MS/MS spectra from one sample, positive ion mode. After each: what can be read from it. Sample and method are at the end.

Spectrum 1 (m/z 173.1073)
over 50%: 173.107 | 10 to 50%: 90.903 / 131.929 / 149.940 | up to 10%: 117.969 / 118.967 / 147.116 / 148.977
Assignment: Likely inorganic or metal-containing ion. (p = 0.80). It comes off at 447 s.

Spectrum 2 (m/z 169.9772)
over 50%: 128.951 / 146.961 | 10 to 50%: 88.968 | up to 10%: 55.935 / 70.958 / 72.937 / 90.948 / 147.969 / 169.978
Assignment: Likely inorganic or metal-containing ion. (p = 0.80). It comes off at 445 s.

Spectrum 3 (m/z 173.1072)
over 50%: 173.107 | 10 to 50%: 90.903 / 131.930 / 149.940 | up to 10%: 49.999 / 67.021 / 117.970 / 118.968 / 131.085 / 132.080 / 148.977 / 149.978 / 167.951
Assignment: Likely inorganic or metal-containing ion. (p = 0.80). It comes off at 425 s.

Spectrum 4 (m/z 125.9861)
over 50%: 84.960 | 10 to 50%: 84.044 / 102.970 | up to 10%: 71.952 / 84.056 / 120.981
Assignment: Probably not a sample metabolite as such: calcium adduct ion, CaC3H4NO2+. (p = 0.65). It comes off at 428 s.

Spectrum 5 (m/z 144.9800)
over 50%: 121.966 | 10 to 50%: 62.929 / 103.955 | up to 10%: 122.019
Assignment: Likely inorganic or metal-containing ion. This scan alone may not settle the call. (p = 0.78). It comes off at 432 s.

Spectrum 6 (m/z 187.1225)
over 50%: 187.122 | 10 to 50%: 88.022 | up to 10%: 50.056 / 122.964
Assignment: Ion formula probably C12H15N2+. This scan alone may not settle the call. It comes off at 422 s.

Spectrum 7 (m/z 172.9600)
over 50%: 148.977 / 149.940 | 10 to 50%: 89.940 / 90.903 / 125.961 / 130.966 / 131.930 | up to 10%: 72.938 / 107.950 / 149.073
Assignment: Likely inorganic or metal-containing ion. (p = 0.80). It comes off at 427 s.

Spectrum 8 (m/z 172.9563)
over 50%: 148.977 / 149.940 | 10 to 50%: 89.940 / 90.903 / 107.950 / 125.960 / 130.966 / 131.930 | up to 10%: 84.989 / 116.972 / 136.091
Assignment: Likely inorganic or metal-containing ion. (p = 0.80). It comes off at 440 s.

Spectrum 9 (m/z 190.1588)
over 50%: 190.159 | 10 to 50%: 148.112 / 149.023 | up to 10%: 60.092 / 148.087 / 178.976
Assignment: Composition C13H20N+; not identified further. It comes off at 433 s.

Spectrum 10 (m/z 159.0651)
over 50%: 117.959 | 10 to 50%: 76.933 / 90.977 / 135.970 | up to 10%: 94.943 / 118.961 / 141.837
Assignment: Likely inorganic or metal-containing ion. (p = 0.80). It comes off at 437 s.

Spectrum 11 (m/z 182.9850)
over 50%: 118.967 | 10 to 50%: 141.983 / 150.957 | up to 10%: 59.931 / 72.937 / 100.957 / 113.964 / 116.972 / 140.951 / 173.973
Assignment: Likely inorganic or metal-containing ion. (p = 0.80). It comes off at 431 s.

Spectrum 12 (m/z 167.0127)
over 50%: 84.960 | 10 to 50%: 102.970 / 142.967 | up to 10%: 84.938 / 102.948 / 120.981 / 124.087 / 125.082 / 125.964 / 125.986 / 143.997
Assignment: Likely inorganic or metal-containing ion. (p = 0.80). It comes off at 427 s.

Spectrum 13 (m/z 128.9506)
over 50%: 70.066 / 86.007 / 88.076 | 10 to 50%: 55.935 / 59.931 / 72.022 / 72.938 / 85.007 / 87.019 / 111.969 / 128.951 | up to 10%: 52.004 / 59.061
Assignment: Probably not a sample metabolite as such: iron adduct ion, FeC2H3NO2+. This scan alone may not settle the call. (p = 0.95). It comes off at 443 s.

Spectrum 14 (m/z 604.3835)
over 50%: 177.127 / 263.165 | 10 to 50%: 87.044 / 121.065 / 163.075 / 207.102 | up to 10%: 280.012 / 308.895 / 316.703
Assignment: Likely Cc1cc(CCC(=O)OCCOCCOCCOC(=O)CCc2cc(C)c(O)c(C(C)(C)C)c2)cc(C(C)(C)C)c1O (C34H50O8, [M+NH4]+). Class: Benzene and substituted derivatives. (p = 0.84). It comes off at 434 s.
Peaks: 263.165: C16H23O3+ (piece *CCOC(=O)CCc1cc(C)c(O)c(C(C)(C)C)c1); 207.102: C12H15O3+; 177.127: C12H17O+ (piece *Cc1cc(C)c(O)c(C(C)(C)C)c1); 163.075: C10H11O2+; 121.065: C8H9O+; 87.044: C4H7O2+
Possible structures for C34H50O8 [M+NH4]+ (probability): Cc1cc(CCC(=O)OCCOCCOCCOC(=O)CCc2cc(C)c(O)c(C(C)(C)C)c2)cc(C(C)(C)C)c1O: 0.84; not listed: 0.16

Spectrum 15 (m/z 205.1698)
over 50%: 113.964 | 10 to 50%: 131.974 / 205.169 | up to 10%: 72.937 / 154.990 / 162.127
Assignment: Ion formula probably C13H21N2+. The call may need more than this one scan. Some main peaks are unassigned, so the spectrum may be mixed. It comes off at 448 s.

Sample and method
Organism or sample type: Rattus norvegicus
Acquired on: Q Exactive
Run details: setting: site NY; method: C18 reverse phase, positive mode, Q Exactive; extract: 50% MeOH; material: cecum
Project: CMI - SEED - Cecum Metabolomics
